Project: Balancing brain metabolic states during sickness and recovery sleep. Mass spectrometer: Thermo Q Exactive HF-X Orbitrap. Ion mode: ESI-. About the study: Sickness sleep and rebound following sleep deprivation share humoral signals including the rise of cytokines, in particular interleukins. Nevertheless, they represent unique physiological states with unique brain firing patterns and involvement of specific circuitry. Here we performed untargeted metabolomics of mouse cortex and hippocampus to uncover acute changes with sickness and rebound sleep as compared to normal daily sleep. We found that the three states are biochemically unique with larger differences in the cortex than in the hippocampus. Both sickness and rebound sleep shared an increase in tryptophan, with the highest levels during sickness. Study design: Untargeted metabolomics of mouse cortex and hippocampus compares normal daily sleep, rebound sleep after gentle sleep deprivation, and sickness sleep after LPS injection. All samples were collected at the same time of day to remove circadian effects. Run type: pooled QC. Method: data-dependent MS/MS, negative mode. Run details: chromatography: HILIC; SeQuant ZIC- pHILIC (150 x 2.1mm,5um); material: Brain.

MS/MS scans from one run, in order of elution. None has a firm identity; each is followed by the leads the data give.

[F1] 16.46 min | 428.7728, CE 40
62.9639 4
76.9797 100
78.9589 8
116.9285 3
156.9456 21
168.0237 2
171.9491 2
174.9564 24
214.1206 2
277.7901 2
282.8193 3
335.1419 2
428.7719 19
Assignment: Reads as inorganic or metal-containing ion.

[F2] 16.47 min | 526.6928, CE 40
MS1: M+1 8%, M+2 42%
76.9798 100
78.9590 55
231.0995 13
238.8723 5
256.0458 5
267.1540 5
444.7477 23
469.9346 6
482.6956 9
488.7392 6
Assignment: Reads as inorganic or metal-containing ion.

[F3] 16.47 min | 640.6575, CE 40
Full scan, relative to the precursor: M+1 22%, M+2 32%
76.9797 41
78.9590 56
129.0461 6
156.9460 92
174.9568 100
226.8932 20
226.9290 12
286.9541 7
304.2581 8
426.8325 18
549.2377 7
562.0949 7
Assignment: Reads as inorganic or metal-containing ion.

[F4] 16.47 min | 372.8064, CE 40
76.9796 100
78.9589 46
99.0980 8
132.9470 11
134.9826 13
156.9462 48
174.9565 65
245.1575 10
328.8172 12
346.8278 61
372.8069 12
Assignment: Reads as inorganic or metal-containing ion.

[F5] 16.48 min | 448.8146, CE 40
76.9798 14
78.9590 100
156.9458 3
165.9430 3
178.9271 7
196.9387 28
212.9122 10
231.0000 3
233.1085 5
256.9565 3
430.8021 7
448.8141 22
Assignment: Reads as inorganic or metal-containing ion.

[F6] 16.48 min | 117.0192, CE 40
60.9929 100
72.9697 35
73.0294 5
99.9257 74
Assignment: Tentative composition C4H5O4-. The spectrum may be mixed.

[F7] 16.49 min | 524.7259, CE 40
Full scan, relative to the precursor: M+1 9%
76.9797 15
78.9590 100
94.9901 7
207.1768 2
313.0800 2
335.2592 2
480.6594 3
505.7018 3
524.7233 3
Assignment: Reads as inorganic or metal-containing ion.

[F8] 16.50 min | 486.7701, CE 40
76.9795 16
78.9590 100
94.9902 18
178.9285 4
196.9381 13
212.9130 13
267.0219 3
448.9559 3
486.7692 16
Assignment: Reads as inorganic or metal-containing ion.
